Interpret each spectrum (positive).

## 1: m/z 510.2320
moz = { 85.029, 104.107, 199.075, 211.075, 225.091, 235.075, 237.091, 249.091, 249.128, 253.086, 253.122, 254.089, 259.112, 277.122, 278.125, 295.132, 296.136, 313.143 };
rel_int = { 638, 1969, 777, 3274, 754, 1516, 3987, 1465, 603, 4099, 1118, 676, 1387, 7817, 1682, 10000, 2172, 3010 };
assignment = ["C4H5O2+", "", "C13H11O2+", "C14H11O2+", "C15H13O2+", "C16H11O2+", "C16H13O2+", "C17H13O2+", "C18H17O+", "C16H13O3+", "C17H17O2+", "", "C19H15O+", "C19H17O2+", "", "", "", "C19H21O4+"]
Interpretation: Ion C25H36NO10+, likely [M+NH4]+ of C25H32O10; structure open. Confidence 1.00. Retention 2.0 min.

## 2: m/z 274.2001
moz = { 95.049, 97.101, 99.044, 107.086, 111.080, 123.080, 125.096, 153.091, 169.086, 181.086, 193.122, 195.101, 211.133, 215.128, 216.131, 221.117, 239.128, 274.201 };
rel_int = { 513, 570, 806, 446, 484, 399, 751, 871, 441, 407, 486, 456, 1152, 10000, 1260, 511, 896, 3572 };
assignment = ["C6H7O+", "C7H13+", "C5H7O2+", "C8H11+", "C7H11O+", "", "", "", "", "", "C12H17O2+ (loss of C2H11NO2)", "", "C12H19O3+ (loss of C2H9NO)", "C11H19O4+ (loss of C3H9N)", "", "", "", "precursor"]
Interpretation: Ion C14H28NO4+, likely [M]+ of C14H28NO4; structure open. Confidence 0.85. Retention 1.9 min.
Structure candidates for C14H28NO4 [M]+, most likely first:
  2-(8-carboxyoctanoyloxy)ethyl-trimethylazanium, C[N+](C)(C)CCOC(=O)CCCCCCCC(=O)O (in silico): 11%
  none of these: 89%

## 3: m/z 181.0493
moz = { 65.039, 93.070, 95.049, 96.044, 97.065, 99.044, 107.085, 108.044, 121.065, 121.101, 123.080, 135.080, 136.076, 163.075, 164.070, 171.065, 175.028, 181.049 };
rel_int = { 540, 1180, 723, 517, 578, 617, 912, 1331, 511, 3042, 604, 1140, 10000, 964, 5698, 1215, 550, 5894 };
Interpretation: Composition C9H9O4+; not identified further. Possibly formed in the source. Some main peaks are unassigned, so the spectrum may be mixed. Retention 2.0 min.

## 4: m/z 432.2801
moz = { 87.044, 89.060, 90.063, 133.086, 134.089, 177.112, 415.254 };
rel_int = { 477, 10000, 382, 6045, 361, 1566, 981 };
assignment = ["C4H7O2+", "C4H9O2+ (piece *CCOCCO)", "", "C6H13O3+ (piece *CCOCCOCCO)", "", "C8H17O4+ (piece *CCOCCOCCOCCO)", "C18H39O10+ (loss of NH3)"]
Interpretation: Likely Nonaethylene glycol, OCCOCCOCCOCCOCCOCCOCCOCCOCCO (C18H38O10, [M+NH4]+). Confidence 0.88. Retention 1.9 min.
Structure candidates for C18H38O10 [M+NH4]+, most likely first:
  Nonaethylene glycol, OCCOCCOCCOCCOCCOCCOCCOCCOCCO: 88%
  none of these: 12%

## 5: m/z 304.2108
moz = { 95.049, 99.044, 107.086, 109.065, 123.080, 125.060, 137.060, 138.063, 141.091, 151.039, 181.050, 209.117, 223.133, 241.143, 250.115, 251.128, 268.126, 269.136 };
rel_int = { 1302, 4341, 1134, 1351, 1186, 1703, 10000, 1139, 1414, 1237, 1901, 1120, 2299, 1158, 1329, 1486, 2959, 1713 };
assignment = ["C6H7O+", "C5H7O2+", "C8H11+", "C7H9O+", "", "C7H9O2+", "C8H9O2+", "", "C8H13O2+", "C8H7O3+", "", "C12H17O3+ (loss of C3H13NO2)", "C13H19O3+ (loss of C2H11NO2)", "C13H21O4+ (loss of C2H9NO)", "", "", "", ""]
Interpretation: Best ion formula, uncertain: C15H30NO5+. Another ion of the same compound would help confirm this. Confidence 0.71. Retention 1.9 min.

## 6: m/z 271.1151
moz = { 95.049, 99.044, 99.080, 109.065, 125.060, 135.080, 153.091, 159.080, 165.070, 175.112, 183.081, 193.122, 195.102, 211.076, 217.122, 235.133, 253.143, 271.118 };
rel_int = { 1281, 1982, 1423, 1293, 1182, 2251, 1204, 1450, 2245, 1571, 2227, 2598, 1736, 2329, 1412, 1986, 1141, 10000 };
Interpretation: Formula: undetermined. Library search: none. Retention 1.9 min.

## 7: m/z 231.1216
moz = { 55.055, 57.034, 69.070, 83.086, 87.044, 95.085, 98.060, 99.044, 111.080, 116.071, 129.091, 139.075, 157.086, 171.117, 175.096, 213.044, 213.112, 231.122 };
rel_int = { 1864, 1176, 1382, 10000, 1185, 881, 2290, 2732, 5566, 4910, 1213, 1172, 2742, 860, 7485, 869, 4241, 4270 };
assignment = ["C4H7+", "C3H5O+", "C5H9+", "C6H11+", "C4H7O2+", "C7H11+", "", "C5H7O2+", "C7H11O+", "", "C7H13O2+", "C8H11O2+ (loss of C3H8O3)", "C8H13O3+ (loss of C3H6O2)", "", "C8H15O4+ (loss of C3H4O)", "", "C11H17O4+ (loss of H2O)", "precursor"]
Interpretation: Ion C11H19O5+, likely [M+H]+ of C11H18O5; structure open. Confidence 0.87. Retention 1.9 min.
Structure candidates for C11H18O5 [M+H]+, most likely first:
  8-(oxiran-2-ylmethoxy)-8-oxooctanoic acid, O=C(O)CCCCCCC(=O)OCC1CO1: 28%
  none of these: 72%

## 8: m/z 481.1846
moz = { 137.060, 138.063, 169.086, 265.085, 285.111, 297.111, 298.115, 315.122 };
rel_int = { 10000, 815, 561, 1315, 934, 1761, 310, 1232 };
assignment = ["C8H9O2+", "", "C9H13O3+", "C17H13O3+", "C17H17O4+", "C18H17O4+", "", "C18H19O5+"]
Interpretation: Best ion formula, uncertain: C27H29O8+. Confidence 0.86. Retention 1.9 min.

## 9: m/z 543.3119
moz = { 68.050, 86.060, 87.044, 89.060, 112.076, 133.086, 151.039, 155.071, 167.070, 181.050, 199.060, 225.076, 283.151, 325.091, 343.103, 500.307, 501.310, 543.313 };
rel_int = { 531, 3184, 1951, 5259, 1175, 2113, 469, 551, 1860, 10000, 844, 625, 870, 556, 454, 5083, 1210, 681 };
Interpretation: Losses from the precursor: HNCO to 500.307. By mass alone: 155.071 C8H11O3+, 89.060 C4H9O2+, 87.044 C4H7O2+, 86.060 C4H8NO+, 68.050 C4H6N+. Formula candidates: C27H47N2O7S+ (94% of fragment height). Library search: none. Retention 1.9 min.

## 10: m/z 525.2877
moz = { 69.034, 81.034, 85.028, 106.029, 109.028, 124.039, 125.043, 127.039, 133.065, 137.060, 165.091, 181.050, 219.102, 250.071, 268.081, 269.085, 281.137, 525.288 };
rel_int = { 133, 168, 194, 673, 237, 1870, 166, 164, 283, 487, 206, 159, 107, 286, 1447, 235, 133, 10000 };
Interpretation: Best ion formula, uncertain: C24H45O12+. A better scan would help confirm this. Retention 2.0 min.

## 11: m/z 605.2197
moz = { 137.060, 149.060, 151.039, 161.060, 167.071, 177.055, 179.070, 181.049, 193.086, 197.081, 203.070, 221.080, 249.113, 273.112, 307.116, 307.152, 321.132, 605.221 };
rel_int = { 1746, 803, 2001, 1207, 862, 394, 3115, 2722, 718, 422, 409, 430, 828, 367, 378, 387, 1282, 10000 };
assignment = ["C8H9O2+", "C9H9O2+", "C8H7O3+", "C10H9O2+", "C9H11O3+", "C10H9O3+", "C10H11O3+", "C9H9O4+", "C11H13O3+", "C10H13O4+", "C12H11O3+", "C12H13O4+", "C14H17O4+", "C16H17O4+", "", "", "", "precursor"]
Interpretation: [M+Na]+ of C28H38O13; a weak lead is Lyoniresinol 9'-glucoside, COc1cc(C2c3c(cc(OC)c(O)c3OC)CC(CO)C2COC2OC(CO)C(O)C(O)C2O)cc(OC)c1O or something close to it. Confidence 0.54. Retention 2.0 min.
Structure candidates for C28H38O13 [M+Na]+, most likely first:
  Lyoniresinol 9'-glucoside, COc1cc(C2c3c(cc(OC)c(O)c3OC)CC(CO)C2COC2OC(CO)C(O)C(O)C2O)cc(OC)c1O: 36%
  Lyoniresinol 9-glucoside, COc1cc(C2c3c(cc(OC)c(O)c3OC)CC(COC3OC(CO)C(O)C(O)C3O)C2CO)cc(OC)c1O: 5%
  none of these: 59%

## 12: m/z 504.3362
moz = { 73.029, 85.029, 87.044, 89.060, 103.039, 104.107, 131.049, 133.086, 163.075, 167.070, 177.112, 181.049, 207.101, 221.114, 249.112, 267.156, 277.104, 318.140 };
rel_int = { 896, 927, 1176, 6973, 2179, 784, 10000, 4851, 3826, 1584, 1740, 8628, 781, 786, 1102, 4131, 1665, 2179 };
assignment = ["C3H5O2+", "C4H5O2+", "C4H7O2+", "C4H9O2+", "C4H7O3+", "", "C9H7O+", "C6H13O3+", "C10H11O2+", "C9H11O3+", "C8H17O4+", "C9H9O4+", "C12H15O3+", "", "C14H17O4+", "", "", "C10H24NO10+"]
Interpretation: Best ion formula, uncertain: C22H50NO11+. Class: Organooxygen compounds. Confidence 0.82. Retention 2.0 min.

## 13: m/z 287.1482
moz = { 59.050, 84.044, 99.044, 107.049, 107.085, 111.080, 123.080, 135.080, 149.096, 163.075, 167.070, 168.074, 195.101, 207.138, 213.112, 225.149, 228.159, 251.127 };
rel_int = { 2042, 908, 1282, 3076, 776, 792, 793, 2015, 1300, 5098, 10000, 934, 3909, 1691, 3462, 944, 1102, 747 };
assignment = ["C3H7O+", "", "C5H7O2+", "C7H7O+", "C8H11+", "C7H11O+", "", "C9H11O+", "C10H13O+", "", "C9H11O3+", "", "C11H15O3+ (loss of C3H8O3)", "C13H19O2+ (loss of CH4O4)", "C11H17O4+ (loss of C3H6O2)", "C13H21O3+ (loss of CH2O3)", "", "C14H19O4+ (loss of 2 H2O)"]
Interpretation: Ion C14H23O6+, likely [M+H]+ of C14H22O6; structure open. Confidence 0.83. Retention 1.9 min.
Structure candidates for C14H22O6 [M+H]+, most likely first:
  COc1cc(CCCO)cc(OC)c1OC(CO)CO: 13%
  none of these: 87%

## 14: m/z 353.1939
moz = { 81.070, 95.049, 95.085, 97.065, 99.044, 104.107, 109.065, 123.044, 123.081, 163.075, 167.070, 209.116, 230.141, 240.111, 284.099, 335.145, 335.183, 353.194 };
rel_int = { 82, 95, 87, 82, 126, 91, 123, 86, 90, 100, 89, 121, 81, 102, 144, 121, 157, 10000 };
assignment = ["C6H9+", "C6H7O+", "C7H11+", "C6H9O+", "C5H7O2+", "", "C7H9O+", "C7H7O2+", "", "C10H11O2+", "C9H11O3+", "", "", "", "", "", "C17H28NaO5+ (loss of H2O)", "precursor"]
Interpretation: Best ion formula, uncertain: C17H30NaO6+. A better scan would help confirm this. Confidence 0.79. Retention 1.9 min.

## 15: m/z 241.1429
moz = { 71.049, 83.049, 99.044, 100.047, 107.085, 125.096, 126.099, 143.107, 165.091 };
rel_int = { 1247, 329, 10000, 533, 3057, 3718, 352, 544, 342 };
assignment = ["C4H7O+", "", "C5H7O2+", "", "C8H11+", "", "", "C8H15O2+ (loss of C5H6O2)", ""]
Interpretation: Ion C13H21O4+, likely [M+H]+ of C13H20O4; structure open. Confidence 0.85. Retention 2.0 min.
Structure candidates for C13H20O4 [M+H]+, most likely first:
  6,6-dimethylundecane-2,5,7,10-tetrone, CC(=O)CCC(=O)C(C)(C)C(=O)CCC(C)=O (in silico): 13%
  tridecane-2,5,9,12-tetrone, CC(=O)CCC(=O)CCCC(=O)CCC(C)=O: 8%
  CC12CCC3(OO1)C(C)(C)CCC(=O)C3(C)O2: 3%
  none of these: 76%

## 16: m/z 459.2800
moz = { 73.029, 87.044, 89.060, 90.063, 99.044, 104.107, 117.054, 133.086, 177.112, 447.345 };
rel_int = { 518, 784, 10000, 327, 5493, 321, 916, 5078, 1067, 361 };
assignment = ["C3H5O2+", "C4H7O2+", "C4H9O2+ (piece *CCOCCO)", "", "C5H7O2+", "", "C5H9O3+", "C6H13O3+ (piece *CCOCCOCCO)", "C8H17O4+ (piece *CCOCCOCCOCCO)", ""]
Interpretation: Likely decaethylene glycol, OCCOCCOCCOCCOCCOCCOCCOCCOCCOCCO (C20H42O11, [M+H]+). Class: Organooxygen compounds. Confidence 0.76. Retention 2.0 min.
Structure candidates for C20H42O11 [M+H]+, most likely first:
  decaethylene glycol, OCCOCCOCCOCCOCCOCCOCCOCCOCCOCCO: 76%
  none of these: 24%

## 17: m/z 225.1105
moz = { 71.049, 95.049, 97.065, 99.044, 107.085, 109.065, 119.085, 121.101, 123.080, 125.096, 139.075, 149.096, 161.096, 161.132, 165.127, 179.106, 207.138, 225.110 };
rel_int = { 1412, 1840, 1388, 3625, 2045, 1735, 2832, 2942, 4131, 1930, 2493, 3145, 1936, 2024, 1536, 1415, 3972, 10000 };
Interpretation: Losses from the precursor: CH2O2 to 179.106. By mass alone: 119.085 C9H11+, 107.085 C8H11+, 71.049 C4H7O+. Formula: undetermined. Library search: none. Retention 1.9 min.

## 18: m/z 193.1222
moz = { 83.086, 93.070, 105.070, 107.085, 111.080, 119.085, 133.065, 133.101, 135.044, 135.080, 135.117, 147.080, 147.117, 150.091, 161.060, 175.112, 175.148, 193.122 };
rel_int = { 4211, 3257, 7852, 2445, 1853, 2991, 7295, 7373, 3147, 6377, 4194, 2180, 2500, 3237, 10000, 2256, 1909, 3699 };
assignment = ["C6H11+", "C7H9+", "C8H9+ (loss of C4H8O2)", "C8H11+ (loss of C4H6O2)", "C7H11O+ (loss of C5H6O)", "C9H11+ (loss of C3H6O2)", "C9H9O+ (loss of C3H8O)", "C10H13+ (loss of C2H4O2)", "C8H7O2+ (loss of C4H10)", "C9H11O+ (loss of C3H6O)", "C10H15+ (loss of C2H2O2)", "C10H11O+ (loss of C2H6O)", "C11H15+ (loss of CH2O2)", "", "", "C12H15O+ (loss of H2O)", "", "precursor"]
Interpretation: Composition C12H17O2+; not identified further. Confidence 1.00. Retention 1.9 min.

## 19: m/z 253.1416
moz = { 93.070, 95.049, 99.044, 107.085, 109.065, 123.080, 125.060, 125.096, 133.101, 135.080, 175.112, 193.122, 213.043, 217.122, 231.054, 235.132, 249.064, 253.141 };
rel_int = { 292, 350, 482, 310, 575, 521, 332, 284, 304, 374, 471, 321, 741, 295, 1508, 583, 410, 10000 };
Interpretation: Losses from the precursor: H2O to 235.132. By mass alone: 133.101 C10H13+, 107.085 C8H11+, 93.070 C7H9+. Formula: undetermined. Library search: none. Retention 1.9 min.

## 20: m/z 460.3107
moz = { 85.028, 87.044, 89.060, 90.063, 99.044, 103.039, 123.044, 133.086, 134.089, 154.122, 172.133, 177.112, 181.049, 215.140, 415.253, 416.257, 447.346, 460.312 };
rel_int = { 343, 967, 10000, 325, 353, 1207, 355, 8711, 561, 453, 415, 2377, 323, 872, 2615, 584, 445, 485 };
assignment = ["", "C4H7O2+", "C4H9O2+", "", "", "C4H7O3+", "", "C6H13O3+", "", "C9H16NO+", "C9H18NO2+", "C8H17O4+", "", "", "C18H39O10+ (loss of C2H7N)", "", "", "precursor"]
Interpretation: Tentatively PEG-10EO, CCOCCOCCOCCOCCOCCOCCOCCOCCOCCO (C20H42O10, [M+NH4]+). Class: Organooxygen compounds. Confidence 0.53. Retention 1.9 min.
Structure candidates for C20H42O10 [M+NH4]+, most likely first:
  PEG-10EO, CCOCCOCCOCCOCCOCCOCCOCCOCCOCCO: 53%
  none of these: 47%

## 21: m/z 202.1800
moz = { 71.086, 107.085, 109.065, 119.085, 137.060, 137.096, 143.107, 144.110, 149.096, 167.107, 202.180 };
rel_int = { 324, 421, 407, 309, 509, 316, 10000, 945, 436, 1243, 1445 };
assignment = ["", "C8H11+ (loss of C3H13NO2)", "C7H9O+ (loss of C4H15NO)", "", "", "", "C8H15O2+ (piece *CCOC(=O)CCCCC)", "", "", "", "precursor"]
Interpretation: Likely Hexanoylcholine, CCCCCC(=O)OCC[N+](C)(C)C (C11H24NO2, [M]+). Confidence 0.71. Retention 2.0 min.
Structure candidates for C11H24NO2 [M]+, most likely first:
  Hexanoylcholine, CCCCCC(=O)OCC[N+](C)(C)C: 71%
  none of these: 29%

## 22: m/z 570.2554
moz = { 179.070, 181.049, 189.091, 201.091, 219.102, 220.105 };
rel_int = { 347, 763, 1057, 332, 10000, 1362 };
assignment = ["", "C9H9O4+", "C12H13O2+", "", "C13H15O3+", ""]
Interpretation: [M+NH4]+ of C27H36O12; a weak lead is 5'-Methoxyisolariciresinol 3alpha-O-beta-glucopyranoside, COc1cc2c(cc1O)C(c1cc(OC)c(O)c(OC)c1)C(COC1OC(CO)C(O)C(O)C1O)C(CO)C2 or something close to it. Class: Lignan glycosides. Confidence 0.53. Retention 2.0 min.
Structure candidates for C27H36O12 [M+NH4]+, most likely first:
  5'-Methoxyisolariciresinol 3alpha-O-beta-glucopyranoside, COc1cc2c(cc1O)C(c1cc(OC)c(O)c(OC)c1)C(COC1OC(CO)C(O)C(O)C1O)C(CO)C2: 18%
  Lyoniside, COc1cc(C2c3c(cc(OC)c(O)c3OC)CC(CO)C2COC2OCC(O)C(O)C2O)cc(OC)c1O: 13%
  none of these: 69%

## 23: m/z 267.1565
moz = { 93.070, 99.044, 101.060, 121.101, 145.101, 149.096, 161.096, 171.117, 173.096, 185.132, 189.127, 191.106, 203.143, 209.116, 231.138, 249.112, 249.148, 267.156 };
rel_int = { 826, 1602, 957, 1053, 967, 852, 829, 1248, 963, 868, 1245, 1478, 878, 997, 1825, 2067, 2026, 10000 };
assignment = ["C7H9+", "C5H7O2+", "C5H9O2+", "", "C11H13+", "C10H13O+", "C11H13O+", "C13H15+ (loss of H9NaO4)", "", "", "C13H17O+ (loss of H7NaO3)", "", "", "C10H18NaO3+ (loss of C3H6O)", "", "", "", "precursor"]
Interpretation: Best ion formula, uncertain: C13H24NaO4+. A better scan would help confirm this. Confidence 0.81. Retention 2.0 min.

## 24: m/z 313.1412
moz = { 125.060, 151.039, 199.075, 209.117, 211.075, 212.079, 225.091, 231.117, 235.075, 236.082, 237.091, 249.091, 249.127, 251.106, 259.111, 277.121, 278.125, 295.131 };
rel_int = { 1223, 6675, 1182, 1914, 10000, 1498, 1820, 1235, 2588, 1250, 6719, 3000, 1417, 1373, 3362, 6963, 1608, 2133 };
assignment = ["C7H9O2+", "C8H7O3+", "C13H11O2+", "C12H17O3+", "C14H11O2+", "", "C15H13O2+ (loss of C4H8O2)", "C18H15+ (loss of CH6O4)", "C16H11O2+ (loss of C3H10O2)", "C16H12O2+•", "C16H13O2+ (loss of C3H8O2)", "C17H13O2+ (loss of C2H8O2)", "C18H17O+ (loss of CH2O2 + H2O)", "C17H15O2+ (loss of C2H6O2)", "C19H15O+ (loss of 3 H2O)", "C19H17O2+ (loss of 2 H2O)", "", "C19H19O3+ (loss of H2O)"]
Interpretation: Ion C19H21O4+, likely [M+H]+ of C19H20O4; structure open. A better scan would help confirm this. Confidence 0.74. Retention 2.0 min.

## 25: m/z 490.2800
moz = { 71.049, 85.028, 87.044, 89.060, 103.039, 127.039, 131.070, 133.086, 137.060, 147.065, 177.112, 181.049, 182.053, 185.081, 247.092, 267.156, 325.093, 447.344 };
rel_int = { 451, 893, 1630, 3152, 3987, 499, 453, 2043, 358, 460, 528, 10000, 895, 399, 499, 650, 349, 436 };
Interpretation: By mass alone: 103.039 C4H7O3+, 89.060 C4H9O2+, 87.044 C4H7O2+, 85.028 C4H5O2+. Formula: undetermined. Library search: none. Retention 2.0 min.

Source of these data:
Organism: Homo sapiens
Instrument: Q Exactive
Extract: ethanol-water (9:1)
Method: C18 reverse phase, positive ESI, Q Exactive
Material: oral cavity swab
Time: day 5
Keywords: SEED, untargeted metabolomics, fecal
